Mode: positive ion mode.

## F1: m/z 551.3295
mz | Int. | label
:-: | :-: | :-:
253.0945 | 3.1 | 
327.0791 | 22.1 | C18H16O4P+
357.2862 | 2.8 | 
379.4001 | 6.2 | 
383.1418 | 35.9 | C22H24O4P+
439.2023 | 100.0 | C26H32O4P+
495.2635 | 49.9 | C30H40O4P+
495.2978 | 4.9 | 
551.3318 | 90.7 | C34H48O4P+ (precursor)
-> [M+H]+ of C34H47O4P; best candidate, uncertain: bis(2,4-ditert-butylphenyl) phenyl phosphate, CC(C)(C)c1ccc(OP(=O)(Oc2ccccc2)Oc2ccc(C(C)(C)C)cc2C(C)(C)C)c(C(C)(C)C)c1. It comes off at 5.8 min.
Candidates for C34H47O4P [M+H]+, with the chance of each: bis(2,4-ditert-butylphenyl) phenyl phosphate, CC(C)(C)c1ccc(OP(=O)(Oc2ccccc2)Oc2ccc(C(C)(C)C)cc2C(C)(C)C)c(C(C)(C)C)c1 (55%) | not listed (45%)

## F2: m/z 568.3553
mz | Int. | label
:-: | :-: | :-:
327.0790 | 9.7 | C18H16O4P+
383.1438 | 19.0 | C22H24O4P+
439.2017 | 60.6 | C26H32O4P+
495.2640 | 42.7 | C30H40O4P+
551.3265 | 100.0 | C34H48O4P+
568.3545 | 10.4 | C34H51NO4P+ (precursor)
-> Likely formula C34H47O4P ([M+NH4]+, ion C34H51NO4P+). It comes off at 5.8 min.
Candidates for C34H47O4P [M+NH4]+, with the chance of each: bis(2,4-ditert-butylphenyl) phenyl phosphate, CC(C)(C)c1ccc(OP(=O)(Oc2ccccc2)Oc2ccc(C(C)(C)C)cc2C(C)(C)C)c(C(C)(C)C)c1 (22%) | CC(C)(C)c1ccc(OP(=O)(Oc2ccc(C(C)(C)C)cc2)Oc2ccc(C(C)(C)C)cc2C(C)(C)C)cc1 (in silico) (12%) | not listed (66%)

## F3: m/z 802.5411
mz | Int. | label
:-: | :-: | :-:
146.9839 | 0.7 | C4H4O4P+
184.0742 | 1.6 | 
219.1759 | 3.6 | C15H23O+
220.1774 | 1.5 | 
597.4813 | 1.3 | 
619.4698 | 15.1 | 
743.4628 | 15.2 | C41H69NaO8P+
802.5361 | 100.0 | C44H78NNaO8P+ (precursor)
-> Probably PC 36:5, C44H78NO8P, as [M+Na]+. It comes off at 5.8 min.

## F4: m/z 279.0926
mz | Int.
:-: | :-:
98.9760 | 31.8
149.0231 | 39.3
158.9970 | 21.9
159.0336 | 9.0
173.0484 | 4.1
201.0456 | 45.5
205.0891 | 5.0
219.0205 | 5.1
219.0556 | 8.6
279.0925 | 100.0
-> [M+H]+ of C18H15OP: Triphenylphosphine oxide, O=P(c1ccccc1)(c1ccccc1)c1ccccc1, or an isomer much like it. It comes off at 5.8 min.

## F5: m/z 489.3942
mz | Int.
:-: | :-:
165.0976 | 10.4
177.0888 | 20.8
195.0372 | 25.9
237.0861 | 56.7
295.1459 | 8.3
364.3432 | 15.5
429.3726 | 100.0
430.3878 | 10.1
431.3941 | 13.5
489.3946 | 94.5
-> Ion formula probably C31H53O4+. This scan alone may not settle the call. It comes off at 5.8 min.

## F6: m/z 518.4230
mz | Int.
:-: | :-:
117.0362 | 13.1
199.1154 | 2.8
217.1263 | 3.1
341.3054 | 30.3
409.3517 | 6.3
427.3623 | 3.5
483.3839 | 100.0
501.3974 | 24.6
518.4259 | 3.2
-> Ranked ion formulas (unconfirmed): C32H56NO4+ (score 0.36, explains 62%). Neutral losses: NH3 to 501.3974. It comes off at 5.8 min.

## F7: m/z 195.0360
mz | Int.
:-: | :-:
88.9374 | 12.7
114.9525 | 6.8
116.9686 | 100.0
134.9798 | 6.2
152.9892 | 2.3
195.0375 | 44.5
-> Likely inorganic or metal-containing ion. It comes off at 5.9 min.

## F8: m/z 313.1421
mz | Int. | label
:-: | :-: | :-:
91.0555 | 53.0 | C7H7+
149.0229 | 100.0 | C8H5O3+
205.0849 | 20.7 | C12H13O3+
239.0756 | 6.7 | 
-> Likely Benzyl butyl phthalate, CCCCOC(=O)c1ccccc1C(=O)OCc1ccccc1 or a close isomer (C19H20O4, [M+H]+). Likely class: Benzene and substituted derivatives. It comes off at 5.9 min.
Candidates for C19H20O4 [M+H]+, with the chance of each: Benzyl butyl phthalate, CCCCOC(=O)c1ccccc1C(=O)OCc1ccccc1 (45%) | not listed (55%)

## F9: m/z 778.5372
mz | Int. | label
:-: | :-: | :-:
146.9797 | 1.3 | 
184.0737 | 1.9 | 
465.2441 | 0.7 | 
573.4880 | 3.7 | 
595.4686 | 12.6 | 
666.4758 | 0.7 | 
719.4613 | 15.0 | C39H69NaO8P+
720.5391 | 0.5 | 
778.5322 | 100.0 | C42H78NNaO8P+ (precursor)
-> Ion formula probably C42H78NNaO8P+. It comes off at 5.9 min.

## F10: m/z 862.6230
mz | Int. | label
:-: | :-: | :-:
264.2691 | 28.7 | C18H34N+
282.2798 | 3.6 | 
502.4963 | 17.8 | C34H64NO+
520.5087 | 94.7 | C34H66NO2+
538.5185 | 17.8 | C34H68NO3+
682.5622 | 5.6 | C40H76NO7+
802.5441 | 5.0 | 
804.5529 | 26.2 | C42H78NO13+
844.6137 | 100.0 | C46H86NO12+
862.6223 | 80.5 | C46H88NO13+ (precursor)
-> Tentatively the lipid Hex2Cer 34:1;O2 (C46H87NO13, [M+H]+). It comes off at 5.9 min.

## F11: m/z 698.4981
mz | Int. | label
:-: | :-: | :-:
119.0863 | 33.9 | C9H11+
413.3256 | 6.5 | C24H45O5+
547.3977 | 10.1 | C33H55O6+
561.3745 | 4.6 | 
681.4701 | 100.0 | C42H65O7+
698.4978 | 33.0 | C42H68NO7+ (precursor)
-> Ion formula probably C42H68NO7+. It comes off at 6.2 min.
Candidates for C42H64O7 [M+NH4]+, with the chance of each: CCCCCCCCCCCCCCCCCC(=O)OCC(O)C1OC(c2ccc(C)c(C)c2)OC2COC(c3ccc(C)c(C)c3)OC21 (14%) | not listed (86%)

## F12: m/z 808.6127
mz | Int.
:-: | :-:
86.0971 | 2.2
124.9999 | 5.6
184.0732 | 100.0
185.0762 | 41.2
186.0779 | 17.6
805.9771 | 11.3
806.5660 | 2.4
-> Ion formula probably C47H85NO7P+. It comes off at 6.2 min.

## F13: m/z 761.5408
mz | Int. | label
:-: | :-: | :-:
124.9997 | 3.0 | 
184.0734 | 100.0 | C5H15NO4P+
185.0762 | 47.1 | 
186.0775 | 35.6 | C8H12NO4+
187.0810 | 5.0 | 
759.1361 | 4.6 | 
-> Ion formula probably C40H78N2O9P+. This scan alone may not settle the call. It comes off at 6.3 min.

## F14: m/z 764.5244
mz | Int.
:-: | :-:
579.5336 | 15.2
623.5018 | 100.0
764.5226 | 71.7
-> Composition C43H75NO8P+; not identified further. It comes off at 6.3 min.

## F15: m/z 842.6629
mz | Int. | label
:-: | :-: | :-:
184.0737 | 12.1 | C5H15NO4P+
784.5824 | 100.0 | C44H83NO8P+
-> Likely formula C48H92NO8P ([M+H]+, ion C48H93NO8P+). It comes off at 6.5 min.

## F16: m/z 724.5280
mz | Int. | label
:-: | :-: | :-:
203.1807 | 4.3 | C15H23+
266.2854 | 4.4 | C18H36N+
269.2280 | 3.3 | 
279.2687 | 4.9 | C19H35O+
361.2753 | 83.5 | C23H37O3+
364.2626 | 48.7 | 
484.2826 | 8.4 | C25H43NO6P+
583.5086 | 29.2 | C39H67O3+
706.5187 | 4.4 | C41H73NO6P+
724.5259 | 100.0 | C41H75NO7P+ (precursor)
-> Tentatively the lipid PE O-36:5 (C41H74NO7P, [M+H]+). It comes off at 6.7 min.

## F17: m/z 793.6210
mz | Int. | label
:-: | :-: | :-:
124.9999 | 2.4 | 
184.0740 | 100.0 | C5H15NO4P+
185.0771 | 16.7 | 
652.5369 | 5.0 | 
734.5660 | 7.2 | 
735.5710 | 88.2 | C44H80O6P+
760.5768 | 2.9 | 
784.5825 | 6.5 | 
785.5863 | 5.2 | 
791.0400 | 2.9 | 
-> Tentatively the lipid SM 41:5;O2 (C46H85N2O6P, [M+H]+). It comes off at 6.7 min.

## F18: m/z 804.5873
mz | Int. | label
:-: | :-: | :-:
184.0736 | 16.2 | C5H15NO4P+
504.3474 | 0.7 | C26H51NO6P+
619.5549 | 0.8 | 
621.4832 | 2.7 | C34H70O7P+
745.4752 | 3.5 | 
745.5906 | 1.1 | C46H82O5P+
746.5853 | 14.4 | C45H81NO5P+
784.5840 | 0.8 | 
801.9823 | 0.5 | 
804.5856 | 100.0 | C47H83NO7P+ (precursor)
-> Ion formula probably C47H83NO7P+. It comes off at 6.7 min.

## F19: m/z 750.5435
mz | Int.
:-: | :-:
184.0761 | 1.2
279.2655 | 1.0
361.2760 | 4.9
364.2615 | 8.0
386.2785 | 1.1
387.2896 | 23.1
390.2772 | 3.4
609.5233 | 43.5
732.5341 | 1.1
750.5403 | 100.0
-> Composition C43H77NO7P+; not identified further. It comes off at 6.8 min.

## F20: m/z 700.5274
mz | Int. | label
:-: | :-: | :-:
266.2852 | 1.8 | 
279.2701 | 1.9 | 
337.2744 | 56.9 | C21H37O3+
364.2619 | 25.3 | 
460.2842 | 3.8 | C23H43NO6P+
559.5077 | 15.8 | C37H67O3+
682.5172 | 2.1 | 
700.5272 | 100.0 | C39H75NO7P+ (precursor)
-> Tentatively the lipid PE O-34:3 (C39H74NO7P, [M+H]+). It comes off at 6.9 min.

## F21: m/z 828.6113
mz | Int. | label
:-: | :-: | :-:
184.0732 | 20.3 | C5H15NO4P+
769.5814 | 1.5 | 
770.6047 | 44.4 | C44H85NO7P+
810.5942 | 1.5 | 
811.6157 | 1.2 | 
825.9531 | 1.0 | 
828.6106 | 100.0 | C46H87NO9P+ (precursor)
-> Tentatively the lipid PC 38:3;O (C46H86NO9P, [M+H]+). It comes off at 6.9 min.

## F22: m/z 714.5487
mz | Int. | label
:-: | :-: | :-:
280.3003 | 1.5 | 
293.2822 | 1.4 | 
337.2740 | 41.9 | C21H37O3+
378.2767 | 17.6 | C19H41NO4P+
441.3194 | 4.0 | 
460.2816 | 2.8 | C23H43NO6P+
551.5091 | 6.7 | C38H65NO+•
555.5112 | 1.4 | 
573.5262 | 11.4 | C38H69O3+
714.5399 | 100.0 | C40H77NO7P+ (precursor)
-> Ion formula probably C40H77NO7P+. It comes off at 7.1 min.

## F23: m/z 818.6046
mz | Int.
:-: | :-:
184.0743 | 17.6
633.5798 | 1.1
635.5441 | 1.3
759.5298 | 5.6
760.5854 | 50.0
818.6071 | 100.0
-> Ion formula probably C48H85NO7P+. It comes off at 7.2 min.

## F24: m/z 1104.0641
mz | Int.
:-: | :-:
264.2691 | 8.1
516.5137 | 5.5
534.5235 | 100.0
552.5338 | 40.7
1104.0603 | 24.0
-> Ion formula probably C70H139N2O6+. Some main peaks are unassigned, so the spectrum may be mixed. It comes off at 7.3 min.

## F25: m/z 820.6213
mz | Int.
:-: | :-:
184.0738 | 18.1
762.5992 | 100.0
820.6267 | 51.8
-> Ion formula probably C48H87NO7P+. This scan alone may not settle the call. It comes off at 7.3 min.

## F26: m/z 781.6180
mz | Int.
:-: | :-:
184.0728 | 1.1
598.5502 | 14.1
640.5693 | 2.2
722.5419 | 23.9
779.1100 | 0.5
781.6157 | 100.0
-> Composition C43H87N2NaO6P+; not identified further. It comes off at 7.3 min.

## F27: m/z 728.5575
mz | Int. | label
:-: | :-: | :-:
294.3153 | 3.1 | C20H40N+
307.2988 | 3.7 | C21H39O+
337.2737 | 73.2 | C21H37O3+
339.2882 | 7.5 | C21H39O3+
390.2748 | 3.3 | C20H41NO4P+
392.2919 | 38.7 | C20H43NO4P+
460.2808 | 6.1 | C23H43NO6P+
587.5377 | 25.3 | C39H71O3+
710.5439 | 3.3 | 
728.5562 | 100.0 | C41H79NO7P+ (precursor)
-> Tentatively the lipid PE O-36:3 (C41H78NO7P, [M+H]+). It comes off at 7.4 min.

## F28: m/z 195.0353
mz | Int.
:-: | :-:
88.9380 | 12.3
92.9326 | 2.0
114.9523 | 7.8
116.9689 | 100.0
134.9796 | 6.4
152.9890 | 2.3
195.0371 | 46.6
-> Likely inorganic or metal-containing ion. It comes off at 7.4 min.

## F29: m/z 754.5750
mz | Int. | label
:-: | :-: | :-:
294.3120 | 2.0 | 
307.2972 | 1.8 | 
337.2641 | 1.5 | 
363.2888 | 39.8 | C23H39O3+
392.2924 | 17.6 | C20H43NO4P+
393.2909 | 2.1 | 
466.3361 | 2.8 | 
486.2898 | 2.3 | 
613.5521 | 14.6 | 
754.5708 | 100.0 | C43H81NO7P+ (precursor)
-> Tentatively the lipid PE O-38:4 (C43H80NO7P, [M+H]+). It comes off at 7.7 min.

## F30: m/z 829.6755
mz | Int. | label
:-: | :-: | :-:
184.0736 | 18.4 | C5H15NO4P+
649.6282 | 4.7 | 
667.6396 | 10.5 | 
763.5754 | 0.9 | 
771.6082 | 7.5 | 
794.6501 | 0.9 | 
811.6735 | 2.1 | C47H92N2O6P+
821.6525 | 2.1 | 
822.6583 | 2.2 | 
829.6781 | 100.0 | C47H94N2O7P+ (precursor)
-> Tentatively the lipid SM 42:2;O3 (C47H93N2O7P, [M+H]+). It comes off at 7.7 min.

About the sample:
Sample origin: Homo sapiens
This injection: clinical group: bipolar disorder (type I); material: fasted plasma; method: positive mode QTOF
Study: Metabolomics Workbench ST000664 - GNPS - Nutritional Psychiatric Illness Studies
